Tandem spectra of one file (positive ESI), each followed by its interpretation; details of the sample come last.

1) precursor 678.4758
TOP (above 50% of base peak): [678.4712 [C35H69NO9P+ precursor]]
HIGH (20-50%): [184.0722 [C5H15NO4P+]]
MID (5-20%): [658.1312,375.3239 [C25H43O2+]]
LOW (below 5%): [617.3424,235.1337 [C14H19O3+]]
Tentative composition C35H69NO9P+. Class: Glycerophospholipids. It comes off at 4.5 min.

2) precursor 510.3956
TOP (above 50% of base peak): [510.3905 [C26H57NO6P+ precursor],104.1075 [C5H14NO+]]
MID (5-20%): [370.0893,356.0420,251.1611,464.2089,494.4076]
LOW (below 5%): [105.1105,490.6779,347.3268,86.0974,429.1923,91.0565,428.9638,391.3253]
Likely formula C26H56NO6P ([M+H]+, ion C26H57NO6P+). It comes off at 4.5 min.

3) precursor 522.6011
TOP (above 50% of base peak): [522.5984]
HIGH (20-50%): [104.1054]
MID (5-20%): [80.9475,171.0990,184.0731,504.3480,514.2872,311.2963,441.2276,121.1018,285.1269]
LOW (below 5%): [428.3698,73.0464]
Tentative composition C36H76N+. It comes off at 4.6 min.

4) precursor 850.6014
TOP (above 50% of base peak): [184.0727 [C5H15NO4P+]]
HIGH (20-50%): [850.5975 [C48H85NO9P+ precursor]]
MID (5-20%): [137.0954 [C9H13O+],531.3052 [C27H48O8P+],766.1327,733.4943 [C46H70O5P+ loss of C2H15NO4]]
LOW (below 5%): [451.2495,415.2435,791.4861,517.3514,719.4310]
Likely formula C48H84NO9P ([M+H]+, ion C48H85NO9P+). Class: Glycerophospholipids. It comes off at 4.7 min.

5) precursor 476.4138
TOP (above 50% of base peak): [151.0754 [C9H11O2+]]
HIGH (20-50%): [152.0801]
MID (5-20%): [119.0852 [C9H11+],309.2770 [C20H37O2+ loss of C10H17NO],269.1339,104.9935,433.2277,205.1217 [C13H17O2+],353.2233,71.0834,191.1066 [C12H15O2+],195.2108 [C14H27+],416.3566,359.2960 [C24H39O2+ loss of C6H15NO],123.0403,476.4138 [C30H54NO3+ precursor],123.0832]
LOW (below 5%): [89.0576,219.1380 [C14H19O2+],97.0648 [C6H9O+],97.1043,403.2153,333.2366,365.2965]
Tentative composition C30H54NO3+. It comes off at 4.8 min.

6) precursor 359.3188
TOP (above 50% of base peak): [91.0544 [C7H7+],268.3000]
MID (5-20%): [71.0847 [C5H11+],95.0855 [C7H11+],85.1025,81.0700 [C6H9+],83.0857 [C6H11+]]
LOW (below 5%): [147.1150,69.0696 [C5H9+],342.1134,117.0696 [C9H9+],83.0505,67.0536,119.0851]
Tentatively the lipid MG 18:0 (C21H42O4, [M+H]+). It comes off at 4.9 min.

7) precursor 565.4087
TOP (above 50% of base peak): [203.1427 [C14H19O+],363.2684 [C26H35O+]]
HIGH (20-50%): [133.0640 [C9H9O+],565.4039 [C40H53O2+ precursor],159.1160 [C12H15+],175.1117 [C12H15O+],113.0936]
MID (5-20%): [69.0687,528.8896,95.0813,216.1456,311.1995 [C21H27O2+],209.1367,89.0578,195.1161 [C15H15+],228.9818,137.0984,547.3823,361.2461,474.9991,204.1440,506.2386,215.1418 [C15H19O+],119.0836,125.1301,400.9876,147.1128,187.1102]
[M+H]+ of C40H52O2; best candidate, uncertain: Canthaxanthin (Euglenanone), CC(C=CC=C(C)C=CC1=C(C)C(=O)CCC1(C)C)=CC=CC=C(C)C=CC=C(C)C=CC1=C(C)C(=O)CCC1(C)C. Class: Prenol lipids. It comes off at 5.0 min.
Chance of each structure for C40H52O2 [M+H]+: Canthaxanthin (Euglenanone), CC(C=CC=C(C)C=CC1=C(C)C(=O)CCC1(C)C)=CC=CC=C(C)C=CC=C(C)C=CC1=C(C)C(=O)CCC1(C)C, p=0.56 | e,e-carotene-3,3'-dione, CC(C=CC=C(C)C=CC1C(C)=CC(=O)CC1(C)C)=CC=CC=C(C)C=CC=C(C)C=CC1C(C)=CC(=O)CC1(C)C, p=0.06 | none of these, p=0.38

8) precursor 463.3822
TOP (above 50% of base peak): [463.3784 [C29H51O4+ precursor]]
HIGH (20-50%): [445.3690 [C29H49O3+ loss of H2O]]
MID (5-20%): [417.3671,83.0864 [C6H11+],139.0733,209.2264 [C15H29+],127.0769,427.3565 [C29H47O2+ loss of 2 H2O],341.0521,347.3293 [C24H43O+ loss of C5H8O3],425.2758,147.0840,125.0602 [C7H9O2+]]
LOW (below 5%): [109.0623]
Tentative composition C29H51O4+. It comes off at 5.0 min.

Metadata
Mass spectrometer: 6560 Q-TOF LC/MS
Study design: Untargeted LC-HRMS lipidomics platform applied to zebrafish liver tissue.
This injection: run type: pooled QC
Title: Lipidomics of zebrafish liver tissues
Repository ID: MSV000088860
